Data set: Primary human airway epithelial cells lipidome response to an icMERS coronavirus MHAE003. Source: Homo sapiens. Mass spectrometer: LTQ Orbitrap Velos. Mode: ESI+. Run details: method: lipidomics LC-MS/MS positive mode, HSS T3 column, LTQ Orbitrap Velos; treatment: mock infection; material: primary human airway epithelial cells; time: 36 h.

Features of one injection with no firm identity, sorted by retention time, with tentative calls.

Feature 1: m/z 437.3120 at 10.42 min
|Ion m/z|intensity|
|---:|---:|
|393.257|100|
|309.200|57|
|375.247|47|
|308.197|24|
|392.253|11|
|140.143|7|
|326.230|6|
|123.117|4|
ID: Precursor loses C2H7N to 392.253. Small ions: 140.143 C9H18N+.

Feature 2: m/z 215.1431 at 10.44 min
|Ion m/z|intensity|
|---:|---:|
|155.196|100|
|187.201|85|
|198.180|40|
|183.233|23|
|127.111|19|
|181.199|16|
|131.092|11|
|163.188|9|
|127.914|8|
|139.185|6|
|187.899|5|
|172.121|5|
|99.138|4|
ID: Composition C15H19O+; not identified further. This scan alone may not settle the call. Much of the strong signal is not assigned to this ion.

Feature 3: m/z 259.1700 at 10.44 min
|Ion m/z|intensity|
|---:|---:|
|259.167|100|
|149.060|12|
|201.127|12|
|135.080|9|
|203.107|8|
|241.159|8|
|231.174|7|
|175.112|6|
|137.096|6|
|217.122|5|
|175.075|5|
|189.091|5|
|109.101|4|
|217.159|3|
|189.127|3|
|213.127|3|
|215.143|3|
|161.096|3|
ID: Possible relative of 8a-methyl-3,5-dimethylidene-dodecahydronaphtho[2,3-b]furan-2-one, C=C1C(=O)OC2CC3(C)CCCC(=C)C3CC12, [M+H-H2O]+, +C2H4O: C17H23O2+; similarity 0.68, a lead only. Tentative formulas, best first: C17H23O2+ 0.83. Under C17H23O2+: peaks explained: 241.159 C17H21O+, 231.174 C16H23O+, 217.159 C15H21O+, 217.122 C14H17O2+, 215.143 C15H19O+, 213.127 C15H17O+, 203.107 C13H15O2+, 201.127 C14H17O+, 189.127 C13H17O+, 189.091 C12H13O2+, 175.112 C12H15O+, 175.075 C11H11O2+, 161.096 C11H13O+, 149.060 C9H9O2+, 137.096 C9H13O+, 135.080 C9H11O+, 109.101 C8H13+. Precursor loses H2O to 241.159, C2H2O to 217.159, C2H6O to 213.127, C4H8 to 203.107.

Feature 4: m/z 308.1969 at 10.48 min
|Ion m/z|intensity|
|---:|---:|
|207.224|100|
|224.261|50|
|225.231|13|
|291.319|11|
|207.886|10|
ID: Ion formula probably C16H26N3O3+. This scan alone may not settle the call. Much of the strong signal is not assigned to this ion.

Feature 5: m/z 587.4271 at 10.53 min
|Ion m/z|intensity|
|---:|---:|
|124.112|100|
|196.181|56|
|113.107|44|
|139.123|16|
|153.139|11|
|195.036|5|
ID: Tentative formulas, best first: C31H59N2O8+ 0.09. Small ions: 153.139 C9H17N2+, 139.123 C8H15N2+, 124.112 C8H14N+, 113.107 C6H13N2+.

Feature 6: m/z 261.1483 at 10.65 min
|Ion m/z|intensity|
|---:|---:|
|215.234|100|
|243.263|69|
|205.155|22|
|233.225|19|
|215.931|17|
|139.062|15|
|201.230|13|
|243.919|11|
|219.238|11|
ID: Composition C16H21O3+; not identified further. This scan alone may not settle the call. Much of the strong signal is not assigned to this ion.

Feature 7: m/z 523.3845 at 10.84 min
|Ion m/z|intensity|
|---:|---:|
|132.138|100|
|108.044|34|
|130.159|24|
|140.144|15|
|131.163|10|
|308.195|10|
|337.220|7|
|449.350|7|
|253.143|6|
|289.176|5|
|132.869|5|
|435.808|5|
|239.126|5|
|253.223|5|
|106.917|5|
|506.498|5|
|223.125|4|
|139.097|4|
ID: Small ions: 140.144 C9H18N+, 132.138 C7H18NO+, 130.159 C8H20N+.

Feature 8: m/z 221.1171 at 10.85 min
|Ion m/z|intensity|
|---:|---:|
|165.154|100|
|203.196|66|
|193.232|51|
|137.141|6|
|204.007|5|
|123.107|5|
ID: Composition C13H17O3+; not identified further. This scan alone may not settle the call. Much of the strong signal is not assigned to this ion.
